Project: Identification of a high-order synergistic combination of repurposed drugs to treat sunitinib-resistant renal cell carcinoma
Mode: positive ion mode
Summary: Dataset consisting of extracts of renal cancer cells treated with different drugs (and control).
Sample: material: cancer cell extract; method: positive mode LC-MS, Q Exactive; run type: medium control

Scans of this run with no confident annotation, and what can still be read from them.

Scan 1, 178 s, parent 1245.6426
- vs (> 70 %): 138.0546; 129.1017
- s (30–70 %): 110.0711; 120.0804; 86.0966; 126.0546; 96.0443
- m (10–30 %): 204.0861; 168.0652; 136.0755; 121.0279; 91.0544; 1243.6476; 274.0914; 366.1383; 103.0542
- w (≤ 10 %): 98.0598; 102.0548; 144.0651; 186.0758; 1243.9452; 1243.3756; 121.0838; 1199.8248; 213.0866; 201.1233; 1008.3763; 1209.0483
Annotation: Fragments with one fitting formula: 168.0652 C8H10NO3+, 144.0651 C6H10NO3+, 138.0546 C7H8NO2+, 136.0755 C8H10NO+, 129.1017 C6H13N2O+, 126.0546 C6H8NO2+, 120.0804 C8H10N+, 110.0711 C5H8N3+, 103.0542 C8H7+, 102.0548 C4H8NO2+, 98.0598 C5H8NO+, 96.0443 C5H6NO+, 91.0544 C7H7+, 86.0966 C5H12N+. Commonly read as 136.0755 (tyrosine immonium), 120.0804 (phenylalanine immonium), 110.0711 (histidine immonium), though other structures fit. No confident formula. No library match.

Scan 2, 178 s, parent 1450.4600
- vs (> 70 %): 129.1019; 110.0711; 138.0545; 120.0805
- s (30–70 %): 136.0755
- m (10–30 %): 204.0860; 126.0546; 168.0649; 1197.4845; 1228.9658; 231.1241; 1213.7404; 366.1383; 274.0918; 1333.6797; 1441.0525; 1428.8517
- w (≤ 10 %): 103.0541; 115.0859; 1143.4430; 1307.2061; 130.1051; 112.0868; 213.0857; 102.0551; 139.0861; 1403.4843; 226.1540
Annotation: Fragments with one fitting formula: 168.0649 C8H10NO3+, 139.0861 C7H11N2O+, 138.0545 C7H8NO2+, 136.0755 C8H10NO+, 129.1019 C6H13N2O+, 126.0546 C6H8NO2+, 120.0805 C8H10N+, 115.0859 C5H11N2O+, 112.0868 C5H10N3+, 110.0711 C5H8N3+, 103.0541 C8H7+, 102.0551 C4H8NO2+. Commonly read as 136.0755 (tyrosine immonium), 120.0805 (phenylalanine immonium), 110.0711 (histidine immonium), though other structures fit. No confident formula. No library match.

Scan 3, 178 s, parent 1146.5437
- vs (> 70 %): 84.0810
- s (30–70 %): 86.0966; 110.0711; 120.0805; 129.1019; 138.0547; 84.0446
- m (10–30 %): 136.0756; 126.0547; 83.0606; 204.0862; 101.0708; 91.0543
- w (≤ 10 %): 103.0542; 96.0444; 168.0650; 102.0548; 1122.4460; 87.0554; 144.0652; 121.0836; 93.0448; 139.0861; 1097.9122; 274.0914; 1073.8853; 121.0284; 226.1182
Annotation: Fragments with one fitting formula: 168.0650 C8H10NO3+, 144.0652 C6H10NO3+, 139.0861 C7H11N2O+, 138.0547 C7H8NO2+, 136.0756 C8H10NO+, 129.1019 C6H13N2O+, 126.0547 C6H8NO2+, 120.0805 C8H10N+, 110.0711 C5H8N3+, 103.0542 C8H7+, 102.0548 C4H8NO2+, 101.0708 C4H9N2O+, 96.0444 C5H6NO+, 93.0448 C5H5N2+, 91.0543 C7H7+, 87.0554 C3H7N2O+, 86.0966 C5H12N+, 84.0810 C5H10N+, 84.0446 C4H6NO+, 83.0606 C4H7N2+. Commonly read as 136.0756 (tyrosine immonium), 120.0805 (phenylalanine immonium), 110.0711 (histidine immonium), though other structures fit. No confident formula. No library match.

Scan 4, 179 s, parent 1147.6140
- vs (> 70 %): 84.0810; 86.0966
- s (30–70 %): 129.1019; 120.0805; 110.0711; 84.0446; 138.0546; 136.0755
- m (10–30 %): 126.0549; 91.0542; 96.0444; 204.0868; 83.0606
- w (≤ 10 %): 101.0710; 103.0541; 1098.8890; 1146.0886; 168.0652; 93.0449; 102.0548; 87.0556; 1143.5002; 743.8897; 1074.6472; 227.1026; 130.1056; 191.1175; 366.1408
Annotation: Fragments with one fitting formula: 168.0652 C8H10NO3+, 138.0546 C7H8NO2+, 136.0755 C8H10NO+, 129.1019 C6H13N2O+, 126.0549 C6H8NO2+, 120.0805 C8H10N+, 110.0711 C5H8N3+, 103.0541 C8H7+, 102.0548 C4H8NO2+, 101.0710 C4H9N2O+, 96.0444 C5H6NO+, 93.0449 C5H5N2+, 91.0542 C7H7+, 87.0556 C3H7N2O+, 86.0966 C5H12N+, 84.0810 C5H10N+, 84.0446 C4H6NO+, 83.0606 C4H7N2+. Commonly read as 136.0755 (tyrosine immonium), 120.0805 (phenylalanine immonium), 110.0711 (histidine immonium), though other structures fit. No confident formula. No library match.

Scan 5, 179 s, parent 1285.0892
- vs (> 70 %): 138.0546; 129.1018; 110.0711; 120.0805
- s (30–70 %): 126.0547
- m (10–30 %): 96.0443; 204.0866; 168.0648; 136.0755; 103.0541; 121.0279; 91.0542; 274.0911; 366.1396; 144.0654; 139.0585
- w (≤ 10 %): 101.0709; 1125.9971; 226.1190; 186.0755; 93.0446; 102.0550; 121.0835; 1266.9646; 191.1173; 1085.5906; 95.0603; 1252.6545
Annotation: Fragments with one fitting formula: 144.0654 C6H10NO3+, 138.0546 C7H8NO2+, 136.0755 C8H10NO+, 129.1018 C6H13N2O+, 126.0547 C6H8NO2+, 120.0805 C8H10N+, 110.0711 C5H8N3+, 103.0541 C8H7+, 102.0550 C4H8NO2+, 101.0709 C4H9N2O+, 96.0443 C5H6NO+, 95.0603 C5H7N2+, 93.0446 C5H5N2+, 91.0542 C7H7+. Commonly read as 136.0755 (tyrosine immonium), 120.0805 (phenylalanine immonium), 110.0711 (histidine immonium), though other structures fit. No confident formula. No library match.

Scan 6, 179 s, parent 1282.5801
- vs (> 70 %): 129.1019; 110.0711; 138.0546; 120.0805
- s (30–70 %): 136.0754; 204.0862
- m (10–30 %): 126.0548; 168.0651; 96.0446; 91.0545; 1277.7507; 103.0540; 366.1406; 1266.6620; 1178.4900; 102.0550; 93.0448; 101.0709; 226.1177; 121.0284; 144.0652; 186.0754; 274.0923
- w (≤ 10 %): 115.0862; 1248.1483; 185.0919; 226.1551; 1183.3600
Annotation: Fragments with one fitting formula: 168.0651 C8H10NO3+, 144.0652 C6H10NO3+, 138.0546 C7H8NO2+, 136.0754 C8H10NO+, 129.1019 C6H13N2O+, 126.0548 C6H8NO2+, 120.0805 C8H10N+, 115.0862 C5H11N2O+, 110.0711 C5H8N3+, 103.0540 C8H7+, 102.0550 C4H8NO2+, 101.0709 C4H9N2O+, 96.0446 C5H6NO+, 93.0448 C5H5N2+, 91.0545 C7H7+. Commonly read as 136.0754 (tyrosine immonium), 120.0805 (phenylalanine immonium), 110.0711 (histidine immonium), though other structures fit. No confident formula. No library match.

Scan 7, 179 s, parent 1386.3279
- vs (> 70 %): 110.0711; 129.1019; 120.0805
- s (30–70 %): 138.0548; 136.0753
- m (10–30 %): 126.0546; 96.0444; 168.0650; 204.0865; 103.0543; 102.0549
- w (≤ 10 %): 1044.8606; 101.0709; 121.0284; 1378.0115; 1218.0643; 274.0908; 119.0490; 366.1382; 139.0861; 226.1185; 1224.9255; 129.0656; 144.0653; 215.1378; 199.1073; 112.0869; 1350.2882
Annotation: Fragments with one fitting formula: 168.0650 C8H10NO3+, 144.0653 C6H10NO3+, 139.0861 C7H11N2O+, 138.0548 C7H8NO2+, 136.0753 C8H10NO+, 129.1019 C6H13N2O+, 129.0656 C5H9N2O2+, 126.0546 C6H8NO2+, 120.0805 C8H10N+, 112.0869 C5H10N3+, 110.0711 C5H8N3+, 103.0543 C8H7+, 102.0549 C4H8NO2+, 101.0709 C4H9N2O+, 96.0444 C5H6NO+. Commonly read as 136.0753 (tyrosine immonium), 120.0805 (phenylalanine immonium), 110.0711 (histidine immonium), though other structures fit. No confident formula. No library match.

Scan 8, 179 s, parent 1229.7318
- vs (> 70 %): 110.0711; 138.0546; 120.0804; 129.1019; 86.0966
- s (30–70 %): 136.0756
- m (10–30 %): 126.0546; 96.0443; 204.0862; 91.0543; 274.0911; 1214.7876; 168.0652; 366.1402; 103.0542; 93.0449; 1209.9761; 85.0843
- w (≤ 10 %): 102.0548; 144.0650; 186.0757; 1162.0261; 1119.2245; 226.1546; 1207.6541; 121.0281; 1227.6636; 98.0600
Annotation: Fragments with one fitting formula: 168.0652 C8H10NO3+, 144.0650 C6H10NO3+, 138.0546 C7H8NO2+, 136.0756 C8H10NO+, 129.1019 C6H13N2O+, 126.0546 C6H8NO2+, 120.0804 C8H10N+, 110.0711 C5H8N3+, 103.0542 C8H7+, 102.0548 C4H8NO2+, 98.0600 C5H8NO+, 96.0443 C5H6NO+, 93.0449 C5H5N2+, 91.0543 C7H7+, 86.0966 C5H12N+. Commonly read as 136.0756 (tyrosine immonium), 120.0804 (phenylalanine immonium), 110.0711 (histidine immonium), though other structures fit. No confident formula. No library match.
